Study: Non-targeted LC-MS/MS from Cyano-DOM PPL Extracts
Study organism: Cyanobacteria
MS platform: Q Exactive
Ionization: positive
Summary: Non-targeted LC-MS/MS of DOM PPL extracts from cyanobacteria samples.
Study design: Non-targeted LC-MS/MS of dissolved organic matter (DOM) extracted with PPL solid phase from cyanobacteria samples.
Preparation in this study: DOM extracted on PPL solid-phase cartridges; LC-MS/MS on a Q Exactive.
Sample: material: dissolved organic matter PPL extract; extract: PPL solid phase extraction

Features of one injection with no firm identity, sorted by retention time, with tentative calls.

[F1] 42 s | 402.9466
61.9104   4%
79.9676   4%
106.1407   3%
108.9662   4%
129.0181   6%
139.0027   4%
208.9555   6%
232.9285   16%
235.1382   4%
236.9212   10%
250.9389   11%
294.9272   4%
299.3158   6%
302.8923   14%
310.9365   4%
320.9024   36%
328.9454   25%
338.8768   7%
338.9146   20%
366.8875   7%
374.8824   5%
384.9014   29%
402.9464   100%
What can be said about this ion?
Reads as inorganic or metal-containing ion.

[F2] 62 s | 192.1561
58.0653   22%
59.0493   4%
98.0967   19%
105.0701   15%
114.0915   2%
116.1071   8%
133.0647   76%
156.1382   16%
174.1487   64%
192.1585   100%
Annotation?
No confident formula. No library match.

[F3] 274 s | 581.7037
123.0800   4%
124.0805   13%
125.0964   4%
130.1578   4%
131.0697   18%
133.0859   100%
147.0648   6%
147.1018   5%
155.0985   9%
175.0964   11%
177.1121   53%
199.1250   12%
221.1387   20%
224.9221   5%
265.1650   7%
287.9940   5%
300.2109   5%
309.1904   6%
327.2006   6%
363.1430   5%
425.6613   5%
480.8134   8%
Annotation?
Fragments with one fitting formula: 147.1018 C7H15O3+, 133.0859 C6H13O3+. Commonly read as 133.0859 (polyethylene glycol unit), though other structures fit. No confident formula. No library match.
